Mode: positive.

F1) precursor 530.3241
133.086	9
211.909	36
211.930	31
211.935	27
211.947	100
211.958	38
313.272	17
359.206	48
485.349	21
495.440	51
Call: Fragments with one fitting formula: 133.086 C6H13O3+. No formula scored well. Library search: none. Retention time: 17.0 min.

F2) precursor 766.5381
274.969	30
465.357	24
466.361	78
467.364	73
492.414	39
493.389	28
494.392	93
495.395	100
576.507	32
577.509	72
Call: Ion formula probably C43H77NO8P+. Retention time: 17.3 min.

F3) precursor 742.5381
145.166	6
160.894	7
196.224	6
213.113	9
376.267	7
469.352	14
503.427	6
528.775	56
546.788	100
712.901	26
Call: Ion formula probably C41H77NO8P+. This scan alone may not settle the call. Much of the strong signal is not assigned to this ion. Retention time: 17.4 min.

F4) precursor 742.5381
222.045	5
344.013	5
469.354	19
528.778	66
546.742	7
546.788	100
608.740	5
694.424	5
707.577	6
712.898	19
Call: Ion formula probably C41H77NO8P+. This scan alone may not settle the call. Much of the strong signal is not assigned to this ion. Retention time: 17.4 min.

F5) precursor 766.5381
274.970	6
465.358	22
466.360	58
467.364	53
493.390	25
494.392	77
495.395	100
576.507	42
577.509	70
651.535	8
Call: Ion formula probably C43H77NO8P+. Retention time: 17.4 min.

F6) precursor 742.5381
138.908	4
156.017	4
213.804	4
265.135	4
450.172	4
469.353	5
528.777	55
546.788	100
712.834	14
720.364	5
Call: Ion formula probably C41H77NO8P+. This scan alone may not settle the call. Much of the strong signal is not assigned to this ion. Retention time: 17.5 min.

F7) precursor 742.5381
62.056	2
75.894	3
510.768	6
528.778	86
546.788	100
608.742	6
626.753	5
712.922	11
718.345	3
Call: Ion formula probably C41H77NO8P+. This scan alone may not settle the call. Much of the strong signal is not assigned to this ion. Retention time: 17.6 min.

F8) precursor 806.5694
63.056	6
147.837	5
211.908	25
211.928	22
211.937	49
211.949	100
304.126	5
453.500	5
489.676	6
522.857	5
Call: Ion formula probably C46H81NO8P+. Much of the strong signal is not assigned to this ion. Retention time: 17.6 min.

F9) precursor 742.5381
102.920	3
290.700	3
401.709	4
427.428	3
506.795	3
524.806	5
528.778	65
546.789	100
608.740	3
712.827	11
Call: Ion formula probably C41H77NO8P+. The call may need more than this one scan. Much of the strong signal is not assigned to this ion. Retention time: 17.7 min.

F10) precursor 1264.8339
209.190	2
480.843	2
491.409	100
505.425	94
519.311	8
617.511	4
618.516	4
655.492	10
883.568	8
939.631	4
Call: A weak lead: CL 57:4, C66H120O17P2, [M+NH4]+. Retention time: 17.8 min.
Fragment ions: 491.409 C31H55O4+ | 505.425 C32H57O4+ | 519.311 C33H43O5+

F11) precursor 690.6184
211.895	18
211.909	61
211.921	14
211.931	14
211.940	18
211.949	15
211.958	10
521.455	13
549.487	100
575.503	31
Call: Reads as inorganic or metal-containing ion. Retention time: 17.8 min.

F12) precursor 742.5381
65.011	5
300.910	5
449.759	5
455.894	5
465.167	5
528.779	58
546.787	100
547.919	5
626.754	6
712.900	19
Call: Ion formula probably C41H77NO8P+. This scan alone may not settle the call. Much of the strong signal is not assigned to this ion. Retention time: 17.8 min.

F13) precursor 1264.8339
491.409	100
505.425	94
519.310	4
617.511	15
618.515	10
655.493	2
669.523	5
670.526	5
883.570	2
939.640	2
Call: A weak lead: CL 57:4, C66H120O17P2, [M+NH4]+. Retention time: 17.8 min.
Fragment ions: 491.409 C31H55O4+ | 505.425 C32H57O4+

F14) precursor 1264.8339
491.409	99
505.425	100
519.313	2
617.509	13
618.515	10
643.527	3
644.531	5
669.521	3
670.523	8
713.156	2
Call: A weak lead: CL 57:4, C66H120O17P2, [M+NH4]+. Retention time: 17.9 min.
Fragment ions: 491.409 C31H55O4+ | 505.425 C32H57O4+

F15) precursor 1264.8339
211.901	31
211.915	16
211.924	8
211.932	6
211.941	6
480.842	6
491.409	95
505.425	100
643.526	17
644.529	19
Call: A weak lead: CL 57:4, C66H120O17P2, [M+NH4]+. Retention time: 17.9 min.
Fragment ions: 211.915 C2NO7P2+ | 491.409 C31H55O4+ | 505.425 C32H57O4+

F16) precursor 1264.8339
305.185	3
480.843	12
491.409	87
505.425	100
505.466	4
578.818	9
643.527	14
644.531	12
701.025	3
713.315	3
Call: A weak lead: CL 57:4, C66H120O17P2, [M+NH4]+. Retention time: 18.0 min.
Fragment ions: 491.409 C31H55O4+ | 505.425 C32H57O4+

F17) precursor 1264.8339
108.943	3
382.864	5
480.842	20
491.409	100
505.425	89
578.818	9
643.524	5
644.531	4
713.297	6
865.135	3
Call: A weak lead: CL 57:4, C66H120O17P2, [M+NH4]+. Retention time: 18.0 min.
Fragment ions: 491.409 C31H55O4+ | 505.425 C32H57O4+

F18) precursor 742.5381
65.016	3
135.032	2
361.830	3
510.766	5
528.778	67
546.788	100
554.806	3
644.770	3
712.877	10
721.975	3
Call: Ion formula probably C41H77NO8P+. This scan alone may not settle the call. Much of the strong signal is not assigned to this ion. Retention time: 18.0 min.

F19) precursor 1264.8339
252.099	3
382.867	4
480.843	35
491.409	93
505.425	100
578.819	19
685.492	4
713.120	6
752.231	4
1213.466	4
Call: A weak lead: CL 57:4, C66H120O17P2, [M+NH4]+. Retention time: 18.1 min.
Fragment ions: 491.409 C31H55O4+ | 505.425 C32H57O4+

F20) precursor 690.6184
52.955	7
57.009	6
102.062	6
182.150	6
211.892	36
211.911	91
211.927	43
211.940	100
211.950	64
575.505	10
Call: Reads as inorganic or metal-containing ion. Retention time: 18.2 min.

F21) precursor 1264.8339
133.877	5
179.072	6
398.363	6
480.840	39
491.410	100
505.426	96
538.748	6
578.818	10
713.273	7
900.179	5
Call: A weak lead: CL 57:4, C66H120O17P2, [M+NH4]+. Retention time: 18.2 min.
Fragment ions: 398.363 C24H48NO3+ | 491.410 C31H55O4+ | 505.426 C32H57O4+

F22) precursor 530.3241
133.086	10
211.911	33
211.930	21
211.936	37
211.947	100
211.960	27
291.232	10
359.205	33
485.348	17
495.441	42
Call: Fragments with one fitting formula: 133.086 C6H13O3+. No formula scored well. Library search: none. Retention time: 18.3 min.

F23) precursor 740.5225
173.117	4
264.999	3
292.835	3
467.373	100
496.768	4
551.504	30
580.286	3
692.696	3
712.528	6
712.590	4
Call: A weak lead: PA 38:5, C41H71O8P, [M+NH4]+. Retention time: 18.8 min.
Fragment ions: 173.117 C9H17O3+ | 467.373 C28H51O5+ | 551.504 C35H67O4+ | 712.528 C40H75NO7P+ loss of CO

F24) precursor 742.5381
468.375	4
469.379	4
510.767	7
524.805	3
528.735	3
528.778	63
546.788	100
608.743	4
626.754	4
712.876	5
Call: Ion formula probably C41H77NO8P+. The call may need more than this one scan. Much of the strong signal is not assigned to this ion. Retention time: 18.8 min.

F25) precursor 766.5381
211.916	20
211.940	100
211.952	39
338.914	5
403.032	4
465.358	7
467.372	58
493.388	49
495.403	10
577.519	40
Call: Ion formula probably C43H77NO8P+. Much of the strong signal is not assigned to this ion. Retention time: 18.8 min.

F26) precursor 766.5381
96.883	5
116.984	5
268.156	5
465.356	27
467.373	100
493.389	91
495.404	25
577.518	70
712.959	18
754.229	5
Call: A weak lead: PE 38:4;O, C43H78NO9P, [M+H-H2O]+. This scan alone may not settle the call. Retention time: 18.9 min.
Fragment ions: 467.373 C28H51O5+ | 493.389 C30H53O5+ | 495.404 C30H55O5+ | 577.518 C37H69O4+

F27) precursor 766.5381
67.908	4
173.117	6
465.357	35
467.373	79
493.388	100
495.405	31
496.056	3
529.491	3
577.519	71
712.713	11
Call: A weak lead: PE 38:4;O, C43H78NO9P, [M+H-H2O]+. This scan alone may not settle the call. Retention time: 18.9 min.
Fragment ions: 173.117 C9H17O3+ | 465.357 C28H49O5+ | 467.373 C28H51O5+ | 493.388 C30H53O5+ | 495.405 C30H55O5+ | 577.519 C37H69O4+

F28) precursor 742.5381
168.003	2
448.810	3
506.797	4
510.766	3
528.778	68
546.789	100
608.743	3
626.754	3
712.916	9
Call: Ion formula probably C41H77NO8P+. The call may need more than this one scan. Much of the strong signal is not assigned to this ion. Retention time: 19.1 min.

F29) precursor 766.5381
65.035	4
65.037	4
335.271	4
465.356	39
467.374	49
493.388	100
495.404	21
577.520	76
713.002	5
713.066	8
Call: A weak lead: PA 40:6, C43H73O8P, [M+NH4]+. This scan alone may not settle the call. Retention time: 19.1 min.
Fragment ions: 467.374 C28H51O5+ | 493.388 C30H53O5+ | 495.404 C30H55O5+ | 577.520 C37H69O4+

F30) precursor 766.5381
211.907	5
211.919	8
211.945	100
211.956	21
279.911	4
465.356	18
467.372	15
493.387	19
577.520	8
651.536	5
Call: Ion formula probably C43H77NO8P+. This scan alone may not settle the call. Much of the strong signal is not assigned to this ion. Retention time: 19.2 min.

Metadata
Organism: Saccharomyces cerevisiae
MS platform: Q Exactive
Material: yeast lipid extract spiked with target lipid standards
Method: LC-MS PRM, Q Exactive HF, C18 reverse phase
Data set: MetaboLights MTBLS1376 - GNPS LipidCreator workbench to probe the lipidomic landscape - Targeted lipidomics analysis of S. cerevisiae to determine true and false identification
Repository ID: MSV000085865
